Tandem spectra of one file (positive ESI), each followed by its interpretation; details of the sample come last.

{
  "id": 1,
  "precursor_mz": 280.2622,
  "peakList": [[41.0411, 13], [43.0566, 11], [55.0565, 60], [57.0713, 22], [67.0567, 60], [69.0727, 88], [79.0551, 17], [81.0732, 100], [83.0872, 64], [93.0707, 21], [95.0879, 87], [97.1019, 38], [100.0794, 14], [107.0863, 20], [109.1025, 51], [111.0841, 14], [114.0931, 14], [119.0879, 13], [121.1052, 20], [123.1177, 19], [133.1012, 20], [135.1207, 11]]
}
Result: Composition C18H34NO+; not identified further. This ion alone may not settle the call. Some main peaks are unassigned, so the spectrum may be mixed. Observed at 0.5 min.

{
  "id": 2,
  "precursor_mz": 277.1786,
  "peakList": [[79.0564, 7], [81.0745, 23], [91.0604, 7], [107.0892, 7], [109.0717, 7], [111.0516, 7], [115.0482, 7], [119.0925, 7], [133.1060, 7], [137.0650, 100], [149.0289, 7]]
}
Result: Best ion formula, uncertain: C17H25O3+. This spectrum alone may not be enough to confirm it. Some main peaks are unassigned, so the spectrum may be mixed. Observed at 0.5 min.

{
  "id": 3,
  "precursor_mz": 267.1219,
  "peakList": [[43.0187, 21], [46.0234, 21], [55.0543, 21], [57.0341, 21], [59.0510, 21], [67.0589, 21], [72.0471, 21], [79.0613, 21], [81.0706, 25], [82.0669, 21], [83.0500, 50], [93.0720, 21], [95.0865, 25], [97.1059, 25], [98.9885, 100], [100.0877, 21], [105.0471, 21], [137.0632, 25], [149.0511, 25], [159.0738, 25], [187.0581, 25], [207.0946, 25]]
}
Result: Fragments with one fitting formula: 95.0865 C7H11+, 93.0720 C7H9+, 82.0669 C5H8N+, 81.0706 C6H9+, 59.0510 C3H7O+, 57.0341 C3H5O+, 55.0543 C4H7+, 43.0187 C2H3O+. Observed at 0.4 min.

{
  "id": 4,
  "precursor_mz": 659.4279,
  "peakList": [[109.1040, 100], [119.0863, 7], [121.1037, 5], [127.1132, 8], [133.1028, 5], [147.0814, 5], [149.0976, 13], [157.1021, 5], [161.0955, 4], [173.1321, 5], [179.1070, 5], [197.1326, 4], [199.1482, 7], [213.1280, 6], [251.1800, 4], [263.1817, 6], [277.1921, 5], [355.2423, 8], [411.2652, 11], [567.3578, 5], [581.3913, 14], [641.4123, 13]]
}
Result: Composition C42H59O6+; not identified further. Some main peaks are unassigned, so the spectrum may be mixed. Observed at 0.5 min.

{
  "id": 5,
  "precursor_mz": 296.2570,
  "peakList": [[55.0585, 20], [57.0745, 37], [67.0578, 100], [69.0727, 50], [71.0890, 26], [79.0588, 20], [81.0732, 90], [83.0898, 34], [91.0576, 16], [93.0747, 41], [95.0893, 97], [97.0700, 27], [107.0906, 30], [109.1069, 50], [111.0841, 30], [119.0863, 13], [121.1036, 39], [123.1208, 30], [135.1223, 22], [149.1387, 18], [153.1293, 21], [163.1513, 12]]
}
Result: Best ion formula, uncertain: C18H34NO2+. This spectrum alone may not be enough to confirm it. Some main peaks are unassigned, so the spectrum may be mixed. Observed at 0.6 min.

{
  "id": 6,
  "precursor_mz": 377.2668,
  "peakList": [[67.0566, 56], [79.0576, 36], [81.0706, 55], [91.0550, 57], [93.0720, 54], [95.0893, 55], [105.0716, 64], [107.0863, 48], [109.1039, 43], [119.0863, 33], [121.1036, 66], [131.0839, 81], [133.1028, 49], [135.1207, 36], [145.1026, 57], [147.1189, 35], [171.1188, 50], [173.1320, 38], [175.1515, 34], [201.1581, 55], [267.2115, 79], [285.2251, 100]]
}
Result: Fragments with one fitting formula: 171.1188 C13H15+, 147.1189 C11H15+, 145.1026 C11H13+, 133.1028 C10H13+, 121.1036 C9H13+, 105.0716 C8H9+, 93.0720 C7H9+, 91.0550 C7H7+, 81.0706 C6H9+. Commonly read as 91.0550 (benzyl or tropylium), though other structures fit. Observed at 0.6 min.

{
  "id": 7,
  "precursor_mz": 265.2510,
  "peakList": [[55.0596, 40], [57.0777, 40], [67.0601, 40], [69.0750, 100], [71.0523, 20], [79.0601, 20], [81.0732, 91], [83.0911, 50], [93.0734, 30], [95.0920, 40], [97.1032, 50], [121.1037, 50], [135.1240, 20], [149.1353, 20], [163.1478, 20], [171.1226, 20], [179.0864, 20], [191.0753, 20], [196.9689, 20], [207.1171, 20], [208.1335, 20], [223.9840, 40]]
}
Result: Best ion formula, uncertain: C18H33O+. Some main peaks are unassigned, so the spectrum may be mixed. Observed at 0.5 min.

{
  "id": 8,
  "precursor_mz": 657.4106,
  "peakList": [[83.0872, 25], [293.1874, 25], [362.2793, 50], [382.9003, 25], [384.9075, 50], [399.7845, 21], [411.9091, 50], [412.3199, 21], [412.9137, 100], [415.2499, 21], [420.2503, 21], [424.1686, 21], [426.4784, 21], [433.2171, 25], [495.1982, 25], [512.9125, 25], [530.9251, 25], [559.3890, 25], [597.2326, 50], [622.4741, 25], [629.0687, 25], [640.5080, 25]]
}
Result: Fragments with one fitting formula: 83.0872 C6H11+. Observed at 0.5 min.

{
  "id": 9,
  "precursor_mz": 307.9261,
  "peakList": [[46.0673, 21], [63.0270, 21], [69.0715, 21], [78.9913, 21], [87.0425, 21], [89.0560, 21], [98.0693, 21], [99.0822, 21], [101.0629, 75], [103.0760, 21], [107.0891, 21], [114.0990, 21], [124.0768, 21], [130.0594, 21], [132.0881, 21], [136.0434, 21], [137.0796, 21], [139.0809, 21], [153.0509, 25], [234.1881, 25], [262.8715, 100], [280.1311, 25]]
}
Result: Mass differences fit C2H7N to 262.8715. Fragments with one fitting formula: 69.0715 C5H9+. Observed at 0.4 min.

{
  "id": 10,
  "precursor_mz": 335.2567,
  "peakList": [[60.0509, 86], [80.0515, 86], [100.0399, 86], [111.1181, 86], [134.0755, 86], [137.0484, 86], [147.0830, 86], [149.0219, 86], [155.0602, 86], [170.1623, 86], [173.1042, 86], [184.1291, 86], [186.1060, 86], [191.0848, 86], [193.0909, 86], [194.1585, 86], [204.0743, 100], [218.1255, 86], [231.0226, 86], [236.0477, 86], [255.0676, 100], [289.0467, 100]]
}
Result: Composition C21H35O3+; not identified further. A better scan would help confirm this. Some main peaks are unassigned, so the spectrum may be mixed. Observed at 0.5 min.

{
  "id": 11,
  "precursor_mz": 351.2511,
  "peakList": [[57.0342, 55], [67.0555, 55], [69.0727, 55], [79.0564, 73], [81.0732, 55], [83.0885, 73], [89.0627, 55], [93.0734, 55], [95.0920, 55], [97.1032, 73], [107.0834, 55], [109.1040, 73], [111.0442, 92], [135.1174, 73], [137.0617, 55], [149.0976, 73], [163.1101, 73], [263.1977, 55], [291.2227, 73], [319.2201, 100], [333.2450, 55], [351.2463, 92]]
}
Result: Mass differences fit H2O to 333.2450. Fragments with one fitting formula: 97.1032 C7H13+, 79.0564 C6H7+, 67.0555 C5H7+, 57.0342 C3H5O+. Observed at 0.5 min.

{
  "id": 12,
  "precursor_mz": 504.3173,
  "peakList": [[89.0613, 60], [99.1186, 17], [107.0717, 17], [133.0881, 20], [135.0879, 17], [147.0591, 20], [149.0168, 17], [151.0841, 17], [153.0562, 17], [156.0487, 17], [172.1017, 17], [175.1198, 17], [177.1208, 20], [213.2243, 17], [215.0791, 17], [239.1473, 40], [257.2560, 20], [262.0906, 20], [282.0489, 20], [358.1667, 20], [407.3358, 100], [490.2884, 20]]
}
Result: Fragments with one fitting formula: 99.1186 C7H15+, 89.0613 C4H9O2+. Commonly read as 89.0613 (polyethylene glycol unit), though other structures fit. Observed at 0.5 min.

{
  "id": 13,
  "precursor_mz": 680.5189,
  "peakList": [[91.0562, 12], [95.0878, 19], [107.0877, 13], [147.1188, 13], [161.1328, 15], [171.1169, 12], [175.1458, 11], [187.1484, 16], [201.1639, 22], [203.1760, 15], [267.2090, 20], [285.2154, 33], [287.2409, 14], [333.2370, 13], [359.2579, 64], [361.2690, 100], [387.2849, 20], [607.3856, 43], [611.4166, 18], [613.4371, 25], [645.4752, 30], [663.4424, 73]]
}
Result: Composition C43H70NO5+; not identified further. Some main peaks are unassigned, so the spectrum may be mixed. Observed at 0.5 min.

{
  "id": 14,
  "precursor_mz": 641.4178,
  "peakList": [[109.1025, 100, "C8H13+"], [119.0848, 7], [121.1006, 6, "C9H13+"], [127.1148, 12], [147.0831, 10, "C10H11O+"], [149.0959, 9, "C10H13O+"], [155.1076, 16, "C9H15O2+"], [171.1170, 7, "C13H15+"], [173.1340, 10, "C13H17+"], [197.1306, 6], [199.1462, 8], [251.1755, 8], [263.1771, 9], [265.1917, 10], [277.1921, 9], [329.2246, 8], [355.2449, 11, "C27H31+"], [411.2652, 14], [503.2364, 33], [533.2498, 19], [581.3879, 18], [641.4123, 22]]
}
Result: Tentatively Fucoxanthin, CC(=O)OC1CC(C)(C)C(=C=CC(C)=CC=CC(C)=CC=CC=C(C)C=CC=C(C)C(=O)CC23OC2(C)CC(O)CC3(C)C)C(C)(O)C1 (C42H58O6, [M+H-H2O]+). (p = 0.58). Observed at 0.5 min.
Ranked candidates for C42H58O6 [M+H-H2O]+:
- 58% Fucoxanthin, CC(=O)OC1CC(C)(C)C(=C=CC(C)=CC=CC(C)=CC=CC=C(C)C=CC=C(C)C(=O)CC23OC2(C)CC(O)CC3(C)C)C(C)(O)C1
- 42% something else

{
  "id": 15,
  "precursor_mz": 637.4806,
  "peakList": [[85.0650, 24, "C5H9O+"], [109.1053, 32], [121.1020, 43, "C9H13+"], [161.1310, 32], [175.1514, 40], [241.1966, 40], [257.1884, 40, "C16H26NaO+"], [259.2071, 45], [267.2159, 32], [277.1824, 32, "C17H25O3+"], [283.2041, 40, "C18H28NaO+"], [285.2225, 91], [287.2386, 62], [331.2212, 32], [333.2447, 84], [335.2614, 78], [337.2688, 32], [359.2472, 40], [361.2743, 71], [545.4251, 40], [619.4626, 100], [635.4430, 90]]
}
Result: Composition C39H66NaO5+; not identified further. This ion alone may not settle the call. (p = 0.96). Observed at 0.5 min.

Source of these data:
Species: Haliotis discus hannai
Instrument: ABI Sciex 5600 TripleTOF
Method: positive ion mode, HILIC
Acclimation: 30 °C for 62 days
Material: hepatopancreas
Treatment: 31 °C acute heat for 3 hours
This injection: chromatography: HILIC; Acquity UPLC BEH Amide (100 x 2.1mm, 1.7µm); heat exposure: group H exposure to 31°C for 3hours
Dataset: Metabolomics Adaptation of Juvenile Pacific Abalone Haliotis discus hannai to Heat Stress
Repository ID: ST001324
